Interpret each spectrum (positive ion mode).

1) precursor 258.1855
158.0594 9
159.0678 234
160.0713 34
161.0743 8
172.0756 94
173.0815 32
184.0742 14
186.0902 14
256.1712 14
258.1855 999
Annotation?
Tentatively 2-n-octyl-4-hydroxyquinoline, CCCCCCCCc1cc(=O)c2ccccc2[nH]1 (C17H23NO, [M+H]+). Retention 6.7 min.
Structure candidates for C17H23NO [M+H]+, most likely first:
- 2-n-octyl-4-hydroxyquinoline, CCCCCCCCc1cc(=O)c2ccccc2[nH]1, p=0.64
- 2-(6-methylheptyl)-1H-quinolin-4-one, CC(C)CCCCCc1cc(=O)c2ccccc2[nH]1, p=0.05
- 2-(4-methylheptyl)-1H-quinolin-4-one, CCCC(C)CCCc1cc(=O)c2ccccc2[nH]1, p=0.04
- none of these, p=0.27
Annotated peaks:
- 172.0756: C11H10NO+
- 186.0902: C12H12NO+
- 258.1855: precursor

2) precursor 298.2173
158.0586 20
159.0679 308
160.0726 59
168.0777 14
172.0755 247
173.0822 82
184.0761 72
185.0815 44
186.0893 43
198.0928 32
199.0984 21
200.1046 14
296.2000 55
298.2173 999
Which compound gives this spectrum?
[M+H]+ of C20H27NO; a weak lead is CCCCCCCCC=CCc1cc(=O)c2ccccc2[nH]1 or something close to it. Retention 7.5 min.
Structure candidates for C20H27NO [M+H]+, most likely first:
- CCCCCCCCC=CCc1cc(=O)c2ccccc2[nH]1, p=0.52
- 2-[(E)-dec-1-enyl]-1-methylquinolin-4-one, CCCCCCCCC=Cc1cc(=O)c2ccccc2n1C, p=0.06
- 2-octyl-1-prop-1-enylquinolin-4-one, CC=Cn1c(CCCCCCCC)cc(=O)c2ccccc21, p=0.04
- none of these, p=0.38
Annotated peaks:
- 158.0586: C10H8NO+
- 172.0755: C11H10NO+
- 184.0761: C12H10NO+
- 186.0893: C12H12NO+
- 198.0928: C13H12NO+
- 298.2173: precursor

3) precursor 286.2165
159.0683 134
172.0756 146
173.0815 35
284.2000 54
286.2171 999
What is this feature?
[M+H]+ of C19H27NO; a weak lead is 2-Decyl-1H-quinolin-4-one, CCCCCCCCCCc1cc(=O)c2ccccc2[nH]1 or something close to it. Likely class: Quinolines and derivatives. Retention 7.5 min.
Structure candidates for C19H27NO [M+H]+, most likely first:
- 2-Decyl-1H-quinolin-4-one, CCCCCCCCCCc1cc(=O)c2ccccc2[nH]1, p=0.53
- none of these, p=0.47
Annotated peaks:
- 172.0756: C11H10NO+
- 286.2171: precursor

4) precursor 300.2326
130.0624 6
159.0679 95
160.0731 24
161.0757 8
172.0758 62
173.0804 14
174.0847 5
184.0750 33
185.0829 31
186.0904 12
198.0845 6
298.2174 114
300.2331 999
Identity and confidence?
The ion is C20H30NO+. Retention 8.1 min.

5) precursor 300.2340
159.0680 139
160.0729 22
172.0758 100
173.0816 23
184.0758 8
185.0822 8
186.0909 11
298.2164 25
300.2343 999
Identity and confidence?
[M+H]+ of C20H29NO; a weak lead is 2-Undecyl-4(1H)-quinolinone, CCCCCCCCCCCc1cc(=O)c2ccccc2[nH]1 or something close to it. Likely class: Quinolines and derivatives. Retention 8.1 min.
Structure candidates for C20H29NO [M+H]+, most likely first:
- 2-Undecyl-4(1H)-quinolinone, CCCCCCCCCCCc1cc(=O)c2ccccc2[nH]1, p=0.68
- none of these, p=0.32
Annotated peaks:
- 172.0758: C11H10NO+
- 186.0909: C12H12NO+
- 300.2343: precursor

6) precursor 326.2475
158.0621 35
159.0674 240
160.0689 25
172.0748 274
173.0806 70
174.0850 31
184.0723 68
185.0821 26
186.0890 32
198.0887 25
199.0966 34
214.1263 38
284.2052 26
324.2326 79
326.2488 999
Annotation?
Likely formula C22H31NO ([M+H]+, ion C22H32NO+). A better scan would help confirm this. Retention 8.4 min.
Structure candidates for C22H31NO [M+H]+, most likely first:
- 2-[(E)-tridec-4-enyl]-1H-quinolin-4-one, CCCCCCCCC=CCCCc1cc(=O)c2ccccc2[nH]1, p=0.30
- 3-[(E)-dodec-1-enyl]-2-methyl-1H-quinolin-4-one, CCCCCCCCCCC=Cc1c(C)[nH]c2ccccc2c1=O, p=0.07
- none of these, p=0.63
Annotated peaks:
- 172.0748: C11H10NO+
- 326.2488: precursor

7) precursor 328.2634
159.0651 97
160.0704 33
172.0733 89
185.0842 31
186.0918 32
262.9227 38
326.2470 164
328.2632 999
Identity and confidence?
The ion is C22H34NO+. A better scan would help confirm this. Retention 9.1 min.

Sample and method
The study covers: Pseudomonas, Stenotrophomonas, Achromobacter
Mass spectrometer: maXis
Study design: Microbial isolates from cystic fibrosis lungs (Pseudomonas, Stenotrophomonas, Achromobacter) were profiled by LC-MS. Runs include cultures on different media, with no defined treatment comparison.
Sample metadata: material: bacterial culture; health: cystic fibrosis lung isolate
Data set: MicrobialIsolates CFlungs
